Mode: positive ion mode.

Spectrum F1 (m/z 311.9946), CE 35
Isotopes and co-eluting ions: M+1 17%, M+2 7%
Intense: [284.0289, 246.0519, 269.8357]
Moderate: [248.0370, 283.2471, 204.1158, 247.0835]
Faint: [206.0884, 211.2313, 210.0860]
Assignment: Reads as inorganic or metal-containing ion. This scan alone may not settle the call. Eluted at 282 s.

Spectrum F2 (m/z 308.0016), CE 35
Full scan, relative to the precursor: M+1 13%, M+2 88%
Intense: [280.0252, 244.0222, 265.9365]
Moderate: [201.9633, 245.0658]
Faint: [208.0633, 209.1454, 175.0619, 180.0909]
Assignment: Reads as inorganic or metal-containing ion. This scan alone may not settle the call. Eluted at 290 s.

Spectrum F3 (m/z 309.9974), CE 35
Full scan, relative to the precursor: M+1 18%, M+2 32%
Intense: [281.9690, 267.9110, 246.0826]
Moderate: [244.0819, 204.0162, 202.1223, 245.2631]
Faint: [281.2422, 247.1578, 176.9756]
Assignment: Reads as inorganic or metal-containing ion. This scan alone may not settle the call. Eluted at 291 s.

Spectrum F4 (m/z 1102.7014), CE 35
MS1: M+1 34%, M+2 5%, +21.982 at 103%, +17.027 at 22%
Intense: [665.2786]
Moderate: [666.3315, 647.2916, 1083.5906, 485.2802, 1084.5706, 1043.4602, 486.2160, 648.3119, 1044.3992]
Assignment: Tentatively Aureobasidin A, CCC(C)C1NC(=O)C2CCCN2C(=O)C(Cc2ccccc2)N(C)C(=O)C(Cc2ccccc2)NC(=O)C(C(C)C)N(C)C(=O)C(C(C)CC)OC(=O)C(C(C)(C)O)N(C)C(=O)C(CC(C)C)NC(=O)C(C(C)C)N(C)C1=O or a related isomer (C60H92N8O11, [M+H]+). The selected precursor is its M+1 isotope peak. Eluted at 311 s.

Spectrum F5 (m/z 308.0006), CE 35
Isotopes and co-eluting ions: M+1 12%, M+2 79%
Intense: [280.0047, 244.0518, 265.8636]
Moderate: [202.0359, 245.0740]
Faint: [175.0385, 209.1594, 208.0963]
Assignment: Reads as inorganic or metal-containing ion. This scan alone may not settle the call. Eluted at 312 s.

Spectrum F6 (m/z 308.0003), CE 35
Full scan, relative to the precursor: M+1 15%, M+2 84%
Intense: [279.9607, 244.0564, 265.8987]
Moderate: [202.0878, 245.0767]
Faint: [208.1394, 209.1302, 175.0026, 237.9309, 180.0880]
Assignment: Reads as inorganic or metal-containing ion. This scan alone may not settle the call. Eluted at 350 s.

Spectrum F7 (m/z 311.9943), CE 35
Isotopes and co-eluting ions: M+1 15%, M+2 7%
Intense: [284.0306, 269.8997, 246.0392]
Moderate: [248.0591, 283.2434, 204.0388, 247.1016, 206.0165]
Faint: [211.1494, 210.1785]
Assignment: Reads as inorganic or metal-containing ion. This scan alone may not settle the call. Eluted at 350 s.

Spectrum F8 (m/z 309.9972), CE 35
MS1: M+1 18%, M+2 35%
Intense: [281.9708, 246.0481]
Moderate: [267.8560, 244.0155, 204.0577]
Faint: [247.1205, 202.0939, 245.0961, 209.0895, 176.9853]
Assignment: Reads as inorganic or metal-containing ion. This scan alone may not settle the call. Eluted at 351 s.

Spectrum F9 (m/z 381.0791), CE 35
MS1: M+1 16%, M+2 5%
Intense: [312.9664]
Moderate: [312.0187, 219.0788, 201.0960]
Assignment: Reads as inorganic or metal-containing ion. This scan alone may not settle the call. Eluted at 394 s.

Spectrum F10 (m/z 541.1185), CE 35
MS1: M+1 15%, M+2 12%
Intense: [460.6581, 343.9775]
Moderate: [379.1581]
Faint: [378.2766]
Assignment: Reads as inorganic or metal-containing ion. Eluted at 415 s.

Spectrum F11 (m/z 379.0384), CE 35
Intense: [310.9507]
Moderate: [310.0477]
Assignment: Reads as inorganic or metal-containing ion. This scan alone may not settle the call. Eluted at 425 s.

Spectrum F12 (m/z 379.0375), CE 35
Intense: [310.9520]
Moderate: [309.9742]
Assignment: Reads as inorganic or metal-containing ion. This scan alone may not settle the call. Eluted at 428 s.

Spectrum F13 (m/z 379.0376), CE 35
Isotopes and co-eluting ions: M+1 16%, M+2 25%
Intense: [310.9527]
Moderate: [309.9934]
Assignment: Reads as inorganic or metal-containing ion. This scan alone may not settle the call. Eluted at 431 s.

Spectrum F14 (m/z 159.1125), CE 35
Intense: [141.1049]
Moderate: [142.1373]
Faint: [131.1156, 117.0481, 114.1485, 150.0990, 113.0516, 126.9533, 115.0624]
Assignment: The ion is C7H15N2O2+. This scan alone may not settle the call. Eluted at 434 s.

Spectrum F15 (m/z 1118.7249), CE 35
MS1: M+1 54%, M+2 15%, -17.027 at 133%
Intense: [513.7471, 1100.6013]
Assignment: Best ion formula, uncertain: C60H96N9O11+. Another ion of the same compound would help confirm this. Some main peaks are unassigned, so the spectrum may be mixed. Eluted at 447 s.

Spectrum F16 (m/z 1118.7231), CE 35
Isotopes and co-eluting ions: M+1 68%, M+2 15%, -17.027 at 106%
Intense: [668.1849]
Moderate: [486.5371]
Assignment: Best ion formula, uncertain: C60H96N9O11+. Another ion of the same compound would help confirm this. Some main peaks are unassigned, so the spectrum may be mixed. Eluted at 449 s.

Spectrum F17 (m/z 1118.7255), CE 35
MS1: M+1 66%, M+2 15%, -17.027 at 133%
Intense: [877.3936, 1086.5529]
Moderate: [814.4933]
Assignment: Best ion formula, uncertain: C60H96N9O11+. Another ion of the same compound would help confirm this. Some main peaks are unassigned, so the spectrum may be mixed. Eluted at 451 s.

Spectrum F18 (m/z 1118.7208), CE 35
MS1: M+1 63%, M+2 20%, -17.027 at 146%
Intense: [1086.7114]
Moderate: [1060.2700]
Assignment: Best ion formula, uncertain: C60H96N9O11+. Another ion of the same compound would help confirm this. Eluted at 455 s.

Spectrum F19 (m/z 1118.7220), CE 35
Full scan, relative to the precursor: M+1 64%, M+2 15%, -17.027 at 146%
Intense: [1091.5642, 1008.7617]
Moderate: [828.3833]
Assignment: Best ion formula, uncertain: C60H96N9O11+. Another ion of the same compound would help confirm this. Some main peaks are unassigned, so the spectrum may be mixed. Eluted at 461 s.

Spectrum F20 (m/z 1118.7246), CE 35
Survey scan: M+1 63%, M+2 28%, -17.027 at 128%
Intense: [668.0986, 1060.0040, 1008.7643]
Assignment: Best ion formula, uncertain: C60H96N9O11+. Another ion of the same compound would help confirm this. Some main peaks are unassigned, so the spectrum may be mixed. Eluted at 463 s.

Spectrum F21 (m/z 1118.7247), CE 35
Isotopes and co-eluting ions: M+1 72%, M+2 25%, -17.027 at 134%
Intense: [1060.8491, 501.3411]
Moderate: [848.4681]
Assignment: Best ion formula, uncertain: C60H96N9O11+. Another ion of the same compound would help confirm this. Some main peaks are unassigned, so the spectrum may be mixed. Eluted at 465 s.

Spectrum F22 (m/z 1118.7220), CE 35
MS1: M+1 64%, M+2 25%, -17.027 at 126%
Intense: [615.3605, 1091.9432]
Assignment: Tentatively Aureobasidin A, CCC(C)C1NC(=O)C2CCCN2C(=O)C(Cc2ccccc2)N(C)C(=O)C(Cc2ccccc2)NC(=O)C(C(C)C)N(C)C(=O)C(C(C)CC)OC(=O)C(C(C)(C)O)N(C)C(=O)C(CC(C)C)NC(=O)C(C(C)C)N(C)C1=O or a related isomer (C60H92N8O11, [M+NH4]+). Another ion of the same compound would help confirm this. Eluted at 466 s.

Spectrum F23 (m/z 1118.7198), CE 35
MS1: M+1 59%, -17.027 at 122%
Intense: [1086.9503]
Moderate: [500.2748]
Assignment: Best ion formula, uncertain: C60H96N9O11+. Another ion of the same compound would help confirm this. Some main peaks are unassigned, so the spectrum may be mixed. Eluted at 468 s.

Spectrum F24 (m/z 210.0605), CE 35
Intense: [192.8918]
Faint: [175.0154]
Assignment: Reads as inorganic or metal-containing ion. This scan alone may not settle the call. Eluted at 471 s.

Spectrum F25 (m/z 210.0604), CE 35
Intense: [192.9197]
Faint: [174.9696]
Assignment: Reads as inorganic or metal-containing ion. This scan alone may not settle the call. Eluted at 473 s.

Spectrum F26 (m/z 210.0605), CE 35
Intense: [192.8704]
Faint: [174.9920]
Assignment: Reads as inorganic or metal-containing ion. This scan alone may not settle the call. Eluted at 474 s.

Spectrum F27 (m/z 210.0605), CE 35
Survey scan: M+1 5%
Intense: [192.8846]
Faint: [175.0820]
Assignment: Reads as inorganic or metal-containing ion. This scan alone may not settle the call. Eluted at 476 s.

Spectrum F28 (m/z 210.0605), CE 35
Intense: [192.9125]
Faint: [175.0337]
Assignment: Reads as inorganic or metal-containing ion. This scan alone may not settle the call. Eluted at 478 s.

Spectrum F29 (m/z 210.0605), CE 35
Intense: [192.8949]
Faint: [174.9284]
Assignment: Reads as inorganic or metal-containing ion. This scan alone may not settle the call. Eluted at 479 s.

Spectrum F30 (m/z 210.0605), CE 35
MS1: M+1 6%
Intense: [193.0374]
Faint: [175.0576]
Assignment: Reads as inorganic or metal-containing ion. This scan alone may not settle the call. Eluted at 481 s.

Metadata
Source given for the study: Brassica oleracea var. capitata
Instrument: LTQ-FT (Thermo Fisher Scientific)
Sample: organism: Brassica oleracea var. capitata; cultivar: Hatukoi; tissue: leaf
Study: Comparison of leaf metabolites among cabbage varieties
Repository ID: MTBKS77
